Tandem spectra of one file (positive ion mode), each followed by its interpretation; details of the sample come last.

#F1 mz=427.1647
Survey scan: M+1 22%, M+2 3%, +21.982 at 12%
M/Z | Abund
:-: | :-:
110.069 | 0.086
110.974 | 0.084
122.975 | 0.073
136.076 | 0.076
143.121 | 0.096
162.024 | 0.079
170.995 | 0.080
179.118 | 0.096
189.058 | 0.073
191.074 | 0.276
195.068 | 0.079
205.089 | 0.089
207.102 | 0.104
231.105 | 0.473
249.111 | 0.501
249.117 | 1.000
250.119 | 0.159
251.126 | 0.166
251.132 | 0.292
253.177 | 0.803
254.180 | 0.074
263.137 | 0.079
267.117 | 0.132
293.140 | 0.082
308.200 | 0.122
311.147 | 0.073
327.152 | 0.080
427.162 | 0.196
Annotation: Low-mass fragments fit 136.076 C8H10NO+. No formula scored well. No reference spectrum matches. RT 9.4 min. Energy setting: 15.

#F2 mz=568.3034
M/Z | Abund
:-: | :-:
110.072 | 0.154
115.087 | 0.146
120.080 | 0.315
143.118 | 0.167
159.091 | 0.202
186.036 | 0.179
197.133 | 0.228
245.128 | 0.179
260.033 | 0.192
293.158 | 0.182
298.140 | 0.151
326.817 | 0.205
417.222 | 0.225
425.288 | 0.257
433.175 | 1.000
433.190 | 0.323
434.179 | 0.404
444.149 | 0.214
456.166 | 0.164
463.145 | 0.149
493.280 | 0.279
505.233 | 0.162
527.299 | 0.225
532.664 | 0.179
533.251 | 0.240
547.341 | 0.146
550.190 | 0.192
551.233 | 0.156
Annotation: Low-mass fragments fit 159.091 C10H11N2+, 115.087 C5H11N2O+, 110.072 C5H8N3+. Often a marker: 159.091 (tryptophan immonium), 110.072 (histidine immonium); isomers are possible. No formula scored well. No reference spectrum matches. The spectrum may be mixed. RT 9.4 min. Energy setting: 15.

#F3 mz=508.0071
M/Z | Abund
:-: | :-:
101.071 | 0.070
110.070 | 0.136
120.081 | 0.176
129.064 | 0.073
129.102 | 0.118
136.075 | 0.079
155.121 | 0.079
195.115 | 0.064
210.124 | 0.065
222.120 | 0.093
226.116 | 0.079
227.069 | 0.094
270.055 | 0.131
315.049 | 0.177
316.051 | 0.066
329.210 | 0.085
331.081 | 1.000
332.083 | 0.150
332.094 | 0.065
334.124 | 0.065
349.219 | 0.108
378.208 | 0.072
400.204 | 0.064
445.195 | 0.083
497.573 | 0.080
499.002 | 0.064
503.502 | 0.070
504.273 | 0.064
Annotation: Low-mass fragments fit 120.081 C8H10N+, 101.071 C4H9N2O+. Often a marker: 120.081 (phenylalanine immonium); isomers are possible. No formula scored well. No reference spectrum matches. The spectrum may be mixed. RT 9.3 min. Energy setting: 15.

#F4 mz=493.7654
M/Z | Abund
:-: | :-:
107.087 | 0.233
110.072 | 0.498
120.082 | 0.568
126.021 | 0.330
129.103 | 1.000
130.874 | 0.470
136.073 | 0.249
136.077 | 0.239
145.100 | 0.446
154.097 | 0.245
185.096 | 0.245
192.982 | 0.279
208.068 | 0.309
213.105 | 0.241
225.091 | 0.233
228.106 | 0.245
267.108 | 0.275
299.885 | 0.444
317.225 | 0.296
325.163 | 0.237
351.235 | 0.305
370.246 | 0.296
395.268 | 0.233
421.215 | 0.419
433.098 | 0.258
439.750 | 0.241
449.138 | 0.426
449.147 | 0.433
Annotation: Low-mass fragments fit 129.103 C6H13N2O+. No formula scored well. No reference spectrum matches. The spectrum may be mixed. RT 9.2 min. Energy setting: 15.

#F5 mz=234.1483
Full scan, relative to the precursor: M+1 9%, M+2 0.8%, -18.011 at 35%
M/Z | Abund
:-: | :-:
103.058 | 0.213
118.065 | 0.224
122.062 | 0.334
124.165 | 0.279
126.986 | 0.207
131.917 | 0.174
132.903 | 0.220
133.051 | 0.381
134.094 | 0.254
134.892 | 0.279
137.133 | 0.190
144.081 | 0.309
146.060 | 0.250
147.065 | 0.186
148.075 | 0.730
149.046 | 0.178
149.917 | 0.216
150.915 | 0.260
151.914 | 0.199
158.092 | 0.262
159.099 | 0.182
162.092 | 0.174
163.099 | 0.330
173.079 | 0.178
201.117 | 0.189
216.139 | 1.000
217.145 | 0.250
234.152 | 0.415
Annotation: Composition C14H20NO2+; not identified further. This scan alone may not settle the call. Some main peaks are unassigned, so the spectrum may be mixed. RT 9.4 min. Energy setting: 15.

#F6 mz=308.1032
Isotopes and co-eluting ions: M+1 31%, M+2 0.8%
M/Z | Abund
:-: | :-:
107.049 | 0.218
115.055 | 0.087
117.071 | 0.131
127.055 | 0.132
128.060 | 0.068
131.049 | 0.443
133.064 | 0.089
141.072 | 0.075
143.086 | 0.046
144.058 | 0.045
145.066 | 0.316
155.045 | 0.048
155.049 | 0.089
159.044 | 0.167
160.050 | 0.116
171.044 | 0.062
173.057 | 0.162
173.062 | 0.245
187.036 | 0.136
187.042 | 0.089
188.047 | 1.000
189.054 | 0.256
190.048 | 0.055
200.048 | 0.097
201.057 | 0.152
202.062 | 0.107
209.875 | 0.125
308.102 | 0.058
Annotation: Low-mass fragments fit 127.055 C10H7+, 115.055 C9H7+, 107.049 C7H7O+. No formula scored well. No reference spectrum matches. RT 9.7 min. Energy setting: 15.

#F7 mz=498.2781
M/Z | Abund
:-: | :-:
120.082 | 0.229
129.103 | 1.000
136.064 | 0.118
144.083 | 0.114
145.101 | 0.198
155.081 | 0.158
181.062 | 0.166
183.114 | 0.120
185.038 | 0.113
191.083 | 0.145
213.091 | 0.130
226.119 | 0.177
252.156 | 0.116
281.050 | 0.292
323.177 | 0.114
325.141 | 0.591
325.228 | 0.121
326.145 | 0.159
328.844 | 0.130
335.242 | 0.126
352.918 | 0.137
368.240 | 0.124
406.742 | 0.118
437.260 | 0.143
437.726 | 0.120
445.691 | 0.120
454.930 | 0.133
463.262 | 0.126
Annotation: Low-mass fragments fit 145.101 C11H13+, 129.103 C6H13N2O+, 120.082 C8H10N+. Often a marker: 120.082 (phenylalanine immonium); isomers are possible. No formula scored well. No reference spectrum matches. The spectrum may be mixed. RT 9.5 min. Energy setting: 15.

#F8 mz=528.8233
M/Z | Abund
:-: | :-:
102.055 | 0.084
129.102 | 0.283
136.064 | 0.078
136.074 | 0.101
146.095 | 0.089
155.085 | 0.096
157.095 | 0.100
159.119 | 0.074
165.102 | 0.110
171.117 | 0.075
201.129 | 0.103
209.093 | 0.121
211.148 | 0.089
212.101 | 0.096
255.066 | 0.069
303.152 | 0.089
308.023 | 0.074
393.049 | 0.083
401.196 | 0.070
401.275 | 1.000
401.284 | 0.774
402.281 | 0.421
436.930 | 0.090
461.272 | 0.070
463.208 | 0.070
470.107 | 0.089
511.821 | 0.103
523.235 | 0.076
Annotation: Low-mass fragments fit 171.117 C13H15+, 155.085 C12H11+, 102.055 C4H8NO2+. No formula scored well. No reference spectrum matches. The spectrum may be mixed. RT 9.4 min. Energy setting: 15.

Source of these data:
Instrument: Waters SYNAPT G2-S
